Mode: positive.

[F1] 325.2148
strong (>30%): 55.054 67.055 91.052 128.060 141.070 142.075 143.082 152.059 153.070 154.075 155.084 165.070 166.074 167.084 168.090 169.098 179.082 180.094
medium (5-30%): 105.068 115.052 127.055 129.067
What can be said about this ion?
Tentative composition C22H29O2+. A better scan would help confirm this. Estimated probability 0.89. RT 1.6 min.

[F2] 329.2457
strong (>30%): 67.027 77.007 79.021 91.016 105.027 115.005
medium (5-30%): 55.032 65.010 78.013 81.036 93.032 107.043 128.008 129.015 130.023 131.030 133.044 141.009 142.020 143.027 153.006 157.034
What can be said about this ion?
Composition C22H33O2+; not identified further. A better scan would help confirm this. Some main peaks are unassigned, so the spectrum may be mixed. RT 1.6 min.

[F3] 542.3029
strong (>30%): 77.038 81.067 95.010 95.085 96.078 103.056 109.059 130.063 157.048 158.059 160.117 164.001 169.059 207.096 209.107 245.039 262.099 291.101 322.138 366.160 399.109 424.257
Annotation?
Tentative composition C29H45NNaO7+. This ion alone may not settle the call. Estimated probability 0.75. RT 1.8 min.

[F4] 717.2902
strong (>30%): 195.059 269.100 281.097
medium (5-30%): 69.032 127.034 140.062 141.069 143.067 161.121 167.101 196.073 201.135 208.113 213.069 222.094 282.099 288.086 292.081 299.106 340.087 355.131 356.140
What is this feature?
Unknown. RT 1.8 min.

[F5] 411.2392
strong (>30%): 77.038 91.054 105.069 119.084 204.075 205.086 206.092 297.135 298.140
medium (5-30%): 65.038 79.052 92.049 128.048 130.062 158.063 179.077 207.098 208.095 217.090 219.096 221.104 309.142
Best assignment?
Low-mass fragments fit 91.054 C7H7+. Often a marker: 91.054 (benzyl or tropylium); isomers are possible. RT 2.1 min.

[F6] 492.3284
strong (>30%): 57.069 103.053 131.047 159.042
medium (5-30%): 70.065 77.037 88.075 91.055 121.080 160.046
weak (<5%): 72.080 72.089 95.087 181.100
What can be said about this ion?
Low-mass fragments fit 88.075 C4H10NO+, 70.065 C4H8N+, 57.069 C4H9+. Often a marker: 70.065 (proline immonium); isomers are possible. RT 2.2 min.

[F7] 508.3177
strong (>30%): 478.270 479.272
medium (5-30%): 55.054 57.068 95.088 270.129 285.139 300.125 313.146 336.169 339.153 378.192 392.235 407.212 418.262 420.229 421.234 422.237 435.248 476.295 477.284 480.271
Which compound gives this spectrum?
Losses from the precursor: CH4O to 476.295. Low-mass fragments fit 57.068 C4H9+, 55.054 C4H7+. RT 2.3 min.

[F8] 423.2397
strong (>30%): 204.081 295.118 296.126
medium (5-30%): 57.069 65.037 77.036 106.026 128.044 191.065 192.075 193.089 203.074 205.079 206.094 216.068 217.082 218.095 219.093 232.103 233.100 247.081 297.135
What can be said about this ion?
Low-mass fragments fit 57.069 C4H9+. RT 2.3 min.

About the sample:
Organism: Antarctic bacteria
Instrument: Agilent QTOF
Medium: CGA
Data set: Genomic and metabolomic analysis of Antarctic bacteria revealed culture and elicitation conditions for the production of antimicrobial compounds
